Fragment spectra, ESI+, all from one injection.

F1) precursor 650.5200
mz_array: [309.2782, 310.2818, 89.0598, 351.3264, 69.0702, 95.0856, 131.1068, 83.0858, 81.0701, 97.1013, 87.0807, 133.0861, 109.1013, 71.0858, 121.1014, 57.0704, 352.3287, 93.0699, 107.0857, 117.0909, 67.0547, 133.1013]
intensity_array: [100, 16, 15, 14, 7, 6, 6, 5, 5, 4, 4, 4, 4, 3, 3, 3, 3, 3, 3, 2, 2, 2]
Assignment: Low-mass fragments fit 95.0856 C7H11+, 89.0598 C4H9O2+, 83.0858 C6H11+, 81.0701 C6H9+, 69.0702 C5H9+. Possible markers: 89.0598 (polyethylene glycol unit). Ranked ion formulas (unconfirmed): C35H72NO9+ 0.33. Retention time: 345 s.

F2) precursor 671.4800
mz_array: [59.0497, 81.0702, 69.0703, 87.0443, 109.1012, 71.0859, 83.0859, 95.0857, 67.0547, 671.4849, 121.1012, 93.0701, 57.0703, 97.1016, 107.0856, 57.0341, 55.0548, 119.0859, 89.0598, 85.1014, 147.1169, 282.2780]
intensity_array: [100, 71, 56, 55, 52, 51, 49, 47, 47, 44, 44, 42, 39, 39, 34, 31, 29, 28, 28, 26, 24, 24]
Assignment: Low-mass fragments fit 147.1169 C11H15+, 121.1012 C9H13+, 119.0859 C9H11+, 109.1012 C8H13+, 107.0856 C8H11+, 97.1016 C7H13+, 95.0857 C7H11+, 93.0701 C7H9+, 89.0598 C4H9O2+, 87.0443 C4H7O2+, 85.1014 C6H13+, 83.0859 C6H11+, 81.0702 C6H9+, 71.0859 C5H11+, 69.0703 C5H9+, 67.0547 C5H7+, 59.0497 C3H7O+, 57.0703 C4H9+, 57.0341 C3H5O+, 55.0548 C4H7+. Possible markers: 89.0598 (polyethylene glycol unit). Retention time: 347 s.

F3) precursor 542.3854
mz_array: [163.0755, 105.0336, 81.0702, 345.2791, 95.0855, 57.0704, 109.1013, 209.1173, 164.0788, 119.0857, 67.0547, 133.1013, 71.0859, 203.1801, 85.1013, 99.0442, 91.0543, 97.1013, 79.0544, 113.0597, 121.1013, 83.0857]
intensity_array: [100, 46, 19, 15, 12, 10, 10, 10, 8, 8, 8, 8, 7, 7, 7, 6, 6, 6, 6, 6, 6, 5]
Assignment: Ranked ion formulas (unconfirmed): C33H52NO5+ 0.56. If C33H52NO5+: assigned ions: 345.2791 C23H37O2+, 209.1173 C12H17O3+, 203.1801 C15H23+, 163.0755 C10H11O2+, 121.1013 C9H13+, 119.0857 C9H11+, 113.0597 C6H9O2+, 109.1013 C8H13+, 105.0336 C7H5O+, 99.0442 C5H7O2+, 97.1013 C7H13+, 95.0855 C7H11+, 91.0543 C7H7+, 85.1013 C6H13+, 83.0857 C6H11+, 81.0702 C6H9+, 79.0544 C6H7+, 71.0859 C5H11+, 67.0547 C5H7+, 57.0704 C4H9+. Retention time: 349 s.

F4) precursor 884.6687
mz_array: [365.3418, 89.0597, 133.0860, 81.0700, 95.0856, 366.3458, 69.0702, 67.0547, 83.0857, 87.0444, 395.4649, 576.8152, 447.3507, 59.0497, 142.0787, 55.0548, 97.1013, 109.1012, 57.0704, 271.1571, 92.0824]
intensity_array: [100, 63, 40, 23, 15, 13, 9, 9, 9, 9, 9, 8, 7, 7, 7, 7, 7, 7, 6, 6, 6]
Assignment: Low-mass fragments fit 109.1012 C8H13+, 97.1013 C7H13+, 95.0856 C7H11+, 89.0597 C4H9O2+, 87.0444 C4H7O2+, 83.0857 C6H11+, 81.0700 C6H9+, 69.0702 C5H9+, 67.0547 C5H7+, 59.0497 C3H7O+, 57.0704 C4H9+, 55.0548 C4H7+. Possible markers: 89.0597 (polyethylene glycol unit). Retention time: 351 s.

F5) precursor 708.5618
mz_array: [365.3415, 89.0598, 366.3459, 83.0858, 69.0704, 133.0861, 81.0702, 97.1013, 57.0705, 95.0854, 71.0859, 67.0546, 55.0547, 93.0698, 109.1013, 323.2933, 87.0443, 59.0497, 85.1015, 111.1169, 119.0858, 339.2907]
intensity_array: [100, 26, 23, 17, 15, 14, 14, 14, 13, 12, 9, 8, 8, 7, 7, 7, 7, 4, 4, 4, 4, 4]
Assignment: Low-mass fragments fit 109.1013 C8H13+, 97.1013 C7H13+, 95.0854 C7H11+, 93.0698 C7H9+, 89.0598 C4H9O2+, 87.0443 C4H7O2+, 83.0858 C6H11+, 81.0702 C6H9+, 71.0859 C5H11+, 69.0704 C5H9+, 67.0546 C5H7+, 57.0705 C4H9+, 55.0547 C4H7+. Possible markers: 89.0598 (polyethylene glycol unit). Retention time: 354 s.

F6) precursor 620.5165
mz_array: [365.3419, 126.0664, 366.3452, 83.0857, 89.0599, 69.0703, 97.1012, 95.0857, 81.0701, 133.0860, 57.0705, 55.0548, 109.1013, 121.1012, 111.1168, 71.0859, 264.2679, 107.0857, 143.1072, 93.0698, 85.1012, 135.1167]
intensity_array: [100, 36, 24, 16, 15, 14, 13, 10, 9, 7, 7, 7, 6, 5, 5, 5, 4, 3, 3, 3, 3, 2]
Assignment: Low-mass fragments fit 121.1012 C9H13+, 109.1013 C8H13+, 97.1012 C7H13+, 95.0857 C7H11+, 89.0599 C4H9O2+, 83.0857 C6H11+, 81.0701 C6H9+, 69.0703 C5H9+, 57.0705 C4H9+, 55.0548 C4H7+. Possible markers: 89.0599 (polyethylene glycol unit). Retention time: 354 s.

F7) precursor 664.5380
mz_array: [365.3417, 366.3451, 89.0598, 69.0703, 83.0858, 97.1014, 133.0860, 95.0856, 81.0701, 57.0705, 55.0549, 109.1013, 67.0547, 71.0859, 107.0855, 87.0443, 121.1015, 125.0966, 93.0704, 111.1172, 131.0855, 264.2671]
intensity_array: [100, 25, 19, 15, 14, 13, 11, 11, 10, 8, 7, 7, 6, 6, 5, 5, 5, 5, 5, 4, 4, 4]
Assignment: Low-mass fragments fit 109.1013 C8H13+, 107.0855 C8H11+, 97.1014 C7H13+, 95.0856 C7H11+, 89.0598 C4H9O2+, 87.0443 C4H7O2+, 83.0858 C6H11+, 81.0701 C6H9+, 71.0859 C5H11+, 69.0703 C5H9+, 67.0547 C5H7+, 57.0705 C4H9+, 55.0549 C4H7+. Possible markers: 89.0598 (polyethylene glycol unit). Ranked ion formulas (unconfirmed): C36H74NO9+ 0.28. Retention time: 354 s.

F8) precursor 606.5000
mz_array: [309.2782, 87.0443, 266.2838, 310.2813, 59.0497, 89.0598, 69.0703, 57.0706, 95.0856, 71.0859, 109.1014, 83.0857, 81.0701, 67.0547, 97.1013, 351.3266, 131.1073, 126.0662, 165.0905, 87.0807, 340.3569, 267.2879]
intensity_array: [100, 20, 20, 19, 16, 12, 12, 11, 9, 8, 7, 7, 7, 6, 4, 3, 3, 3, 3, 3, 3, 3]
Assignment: Low-mass fragments fit 109.1014 C8H13+, 95.0856 C7H11+, 89.0598 C4H9O2+, 87.0443 C4H7O2+, 83.0857 C6H11+, 81.0701 C6H9+, 71.0859 C5H11+, 69.0703 C5H9+, 67.0547 C5H7+, 59.0497 C3H7O+, 57.0706 C4H9+. Retention time: 347 s.

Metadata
Organism or sample type: Homo sapiens
Mass spectrometer: Q Exactive
Time: day 6
Material: feces
Extract: ethanol-water (9:1)
Method: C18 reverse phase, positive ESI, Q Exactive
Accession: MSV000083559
